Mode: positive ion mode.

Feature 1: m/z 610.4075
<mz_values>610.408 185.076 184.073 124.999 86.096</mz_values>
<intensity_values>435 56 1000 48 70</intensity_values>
<ann>"C30H61NO9P+ precursor" "" "" "C2H6O4P+" "C5H12N+"</ann>
-> Likely the lipid LPC 22:1;O2 or its isomer PC O-22:1;O2 (C30H60NO9P, [M+H]+). (p = 0.84). It comes off at 13.5 min.

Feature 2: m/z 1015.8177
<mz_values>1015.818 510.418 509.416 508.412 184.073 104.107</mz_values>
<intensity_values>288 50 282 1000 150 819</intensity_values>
<ann>"C61H112N2O7P+ precursor" "" "" "" "" "C5H14NO+"</ann>
-> Best ion formula, uncertain: C61H112N2O7P+. (p = 0.57). It comes off at 13.7 min.

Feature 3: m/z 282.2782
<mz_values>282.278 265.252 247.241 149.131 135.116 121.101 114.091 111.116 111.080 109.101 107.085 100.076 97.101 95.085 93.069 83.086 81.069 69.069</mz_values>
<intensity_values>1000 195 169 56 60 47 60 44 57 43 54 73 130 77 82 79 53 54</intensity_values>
<ann>"C18H36NO+ precursor" "C18H33O+ (loss of NH3)" "C18H31+ (loss of H2O + NH3)" "C11H17+" "C10H15+" "C9H13+" "C6H12NO+" "C8H15+" "C7H11O+" "C8H13+" "C8H11+" "C5H10NO+" "C7H13+" "C7H11+" "C7H9+" "C6H11+" "C6H9+" "C5H9+"</ann>
-> A weak lead: FA 18:1 amide, C18H35NO, [M+H]+. (p = 0.50). It comes off at 14.0 min.

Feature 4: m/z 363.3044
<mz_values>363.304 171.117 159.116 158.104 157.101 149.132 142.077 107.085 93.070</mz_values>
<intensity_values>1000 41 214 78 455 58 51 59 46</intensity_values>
<ann>"C27H39+ precursor" "" "C12H15+" "" "C12H13+" "C11H17+" "C11H10+•" "C8H11+" "C7H9+"</ann>
-> Best ion formula, uncertain: C27H39+. (p = 0.83). It comes off at 12.7 min.
Possible structures for C27H42O2 [M+H-2H2O]+ (probability): 0.10 CC(C)=CCCC(C)C1CCC2C3=CC=C4CC(O)CC(O)C4(C)C3CCC21C | 0.07 CC(C)=CCCC(C)C1CCC2C(C=CC3=C(C)C(O)CC(O)C3)=CCCC21C | 0.03 CC(C)CC=CC(C)C1CCC2C3=CC=C4C(O)C(O)CCC4(C)C3CCC21C (in silico) | 0.80 not listed

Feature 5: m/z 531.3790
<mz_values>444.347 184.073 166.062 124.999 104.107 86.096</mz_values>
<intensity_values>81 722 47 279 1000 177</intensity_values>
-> Small ions: 104.107 C5H14NO+, 86.096 C5H12N+. It comes off at 13.9 min.

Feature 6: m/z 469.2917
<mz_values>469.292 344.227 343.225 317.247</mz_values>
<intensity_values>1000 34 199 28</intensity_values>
<ann>"C27H42NaO5+ precursor" "" "" "C21H33O2+"</ann>
-> Likely formula C27H42O5 ([M+Na]+, ion C27H42NaO5+). This scan alone may not settle the call. (p = 0.79). It comes off at 14.0 min.

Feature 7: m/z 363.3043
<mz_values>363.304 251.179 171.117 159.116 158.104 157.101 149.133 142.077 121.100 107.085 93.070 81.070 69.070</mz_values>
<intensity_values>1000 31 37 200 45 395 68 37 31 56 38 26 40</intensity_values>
<ann>"C27H39+ precursor" "C19H23+" "C13H15+" "C12H15+" "" "C12H13+" "C11H17+" "" "C9H13+" "C8H11+" "C7H9+" "C6H9+" "C5H9+"</ann>
-> Best ion formula, uncertain: C27H39+. This scan alone may not settle the call. (p = 0.80). It comes off at 12.7 min.

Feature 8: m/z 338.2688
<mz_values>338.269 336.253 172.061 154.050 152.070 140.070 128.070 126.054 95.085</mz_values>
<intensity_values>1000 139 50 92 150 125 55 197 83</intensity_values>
<ann>"C20H36NO3+ precursor" "" "" "C7H8NO3+" "C8H10NO2+" "C7H10NO2+" "C6H10NO2+" "C6H8NO2+" "C7H11+"</ann>
-> Likely CCCCCCCCCCCCCC(=O)c1c(O)c(C)n(C)c1O or a close isomer (C20H35NO3, [M+H]+). (p = 0.74). It comes off at 13.1 min.
Possible structures for C20H35NO3 [M+H]+ (probability): 0.18 CCCCCCCCCCCCCC(=O)c1c(O)c(C)n(C)c1O | 0.07 CC(C)CCCCCCCCCCC(O)=C1C(=O)C(C)N(C)C1=O (in silico) | 0.05 3-(1-hydroxypentadecylidene)-1-methylpyrrolidine-2,4-dione, CCCCCCCCCCCCCCC(O)=C1C(=O)CN(C)C1=O | 0.04 CCC(C)CCCCCCCCCCC(O)=C1C(=O)CN(C)C1=O | 0.66 not listed

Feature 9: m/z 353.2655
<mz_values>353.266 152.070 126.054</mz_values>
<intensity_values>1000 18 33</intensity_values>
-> Composition C19H38NaO4+; not identified further. Another ion of the same compound would help confirm this. It comes off at 14.0 min.

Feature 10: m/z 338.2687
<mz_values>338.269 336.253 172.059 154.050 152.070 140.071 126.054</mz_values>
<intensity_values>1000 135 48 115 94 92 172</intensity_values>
<ann>"C20H36NO3+ precursor" "" "" "C7H8NO3+" "C8H10NO2+" "C7H10NO2+" "C6H8NO2+"</ann>
-> Likely CCCCCCCCCCCCCC(=O)c1c(O)c(C)n(C)c1O or a close isomer (C20H35NO3, [M+H]+). (p = 0.74). It comes off at 12.8 min.
Possible structures for C20H35NO3 [M+H]+ (probability): 0.18 CCCCCCCCCCCCCC(=O)c1c(O)c(C)n(C)c1O | 0.07 CC(C)CCCCCCCCCCC(O)=C1C(=O)C(C)N(C)C1=O (in silico) | 0.05 3-(1-hydroxypentadecylidene)-1-methylpyrrolidine-2,4-dione, CCCCCCCCCCCCCCC(O)=C1C(=O)CN(C)C1=O | 0.04 CCC(C)CCCCCCCCCCC(O)=C1C(=O)CN(C)C1=O | 0.66 not listed

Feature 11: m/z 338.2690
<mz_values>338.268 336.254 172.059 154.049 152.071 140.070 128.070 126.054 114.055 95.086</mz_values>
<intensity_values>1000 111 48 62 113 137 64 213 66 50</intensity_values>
<ann>"C20H36NO3+ precursor" "" "" "C7H8NO3+" "C8H10NO2+" "C7H10NO2+" "C6H10NO2+" "C6H8NO2+" "C5H8NO2+" "C7H11+"</ann>
-> Likely CCCCCCCCCCCCCC(=O)c1c(O)c(C)n(C)c1O or a close isomer (C20H35NO3, [M+H]+). (p = 0.74). It comes off at 13.1 min.
Possible structures for C20H35NO3 [M+H]+ (probability): 0.19 CCCCCCCCCCCCCC(=O)c1c(O)c(C)n(C)c1O | 0.07 CC(C)CCCCCCCCCCC(O)=C1C(=O)C(C)N(C)C1=O (in silico) | 0.05 3-(1-hydroxypentadecylidene)-1-methylpyrrolidine-2,4-dione, CCCCCCCCCCCCCCC(O)=C1C(=O)CN(C)C1=O | 0.04 CCC(C)CCCCCCCCCCC(O)=C1C(=O)CN(C)C1=O | 0.65 not listed

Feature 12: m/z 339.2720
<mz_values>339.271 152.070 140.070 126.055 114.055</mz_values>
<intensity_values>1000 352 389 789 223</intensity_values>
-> Likely formula C20H35NO3 ([M+H]+, ion C20H36NO3+). The selected precursor is its M+1 isotope peak. (p = 0.77). It comes off at 13.9 min.

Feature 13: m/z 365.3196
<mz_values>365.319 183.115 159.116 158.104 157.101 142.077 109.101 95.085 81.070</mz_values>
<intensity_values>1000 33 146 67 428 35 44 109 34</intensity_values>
<ann>"C27H41+ precursor" "" "C12H15+" "" "C12H13+" "" "C8H13+" "C7H11+" "C6H9+"</ann>
-> Best ion formula, uncertain: C27H41+. (p = 0.82). It comes off at 13.4 min.

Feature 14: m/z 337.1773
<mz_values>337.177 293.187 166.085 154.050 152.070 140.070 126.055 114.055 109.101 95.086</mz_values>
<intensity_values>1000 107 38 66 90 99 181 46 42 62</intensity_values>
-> Composition C20H26NaO3+; not identified further. Another ion of the same compound would help confirm this. It comes off at 12.7 min.

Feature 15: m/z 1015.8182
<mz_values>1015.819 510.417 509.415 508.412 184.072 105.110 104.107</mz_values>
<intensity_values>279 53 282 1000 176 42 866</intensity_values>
<ann>"C61H112N2O7P+ precursor" "" "" "" "" "" "C5H14NO+"</ann>
-> Best ion formula, uncertain: C61H112N2O7P+. (p = 0.57). It comes off at 13.8 min.

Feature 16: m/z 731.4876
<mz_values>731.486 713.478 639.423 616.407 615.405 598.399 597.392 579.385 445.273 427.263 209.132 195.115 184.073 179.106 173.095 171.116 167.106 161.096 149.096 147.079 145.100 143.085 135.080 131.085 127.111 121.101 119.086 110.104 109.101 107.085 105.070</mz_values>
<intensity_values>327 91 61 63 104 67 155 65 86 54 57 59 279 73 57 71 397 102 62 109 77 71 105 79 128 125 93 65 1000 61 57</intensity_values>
<ann>"C46H67O7+ precursor" "C46H65O6+ (loss of H2O)" "C39H59O7+ (loss of C7H8)" "" "C40H55O5+" "" "C40H53O4+" "" "C30H37O3+" "C30H35O2+" "C16H17+" "C15H15+" "" "C11H15O2+" "C12H13O+" "C13H15+" "C10H15O2+" "C11H13O+" "C10H13O+" "C10H11O+" "C11H13+" "C11H11+" "C9H11O+" "C10H11+" "C8H15O+" "C9H13+" "C9H11+" "" "C8H13+" "C8H11+" "C8H9+"</ann>
-> Likely formula C46H66O7 ([M+H]+, ion C46H67O7+). Likely class: Prenol lipids. (p = 0.90). It comes off at 13.4 min.
Possible structures for C46H66O7 [M+H]+ (probability): 0.43 19'-Hexanoyloxyfucoxanthinol, CCCCCC(=O)OCC(C=C=C1C(C)(C)CC(O)CC1(C)O)=CC=CC(C)=CC=CC=C(C)C=CC=C(C)C(=O)CC12OC1(C)CC(O)CC2(C)C | 0.07 CCCCCC(=O)OCC(C=C=C1C(C)(C)CC(O)CC1(C)O)=CC=CC(C)=CC=CC=C(C)C=CC=C(C)C(O)=CC(=O)C1(C)CC(O)CC1(C)C | 0.50 not listed

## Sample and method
Organism or sample type: Dictyonella (sponge)
Sample metadata: extract: dichloromethane-methanol (1:1); material: frozen sponge tissue; setting: Solomon Islands; method: C18 reversed phase, positive ESI, Bruker ImpactII Qq-TOF
Data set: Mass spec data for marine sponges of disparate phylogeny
Keywords: Marine sponge, Natural products
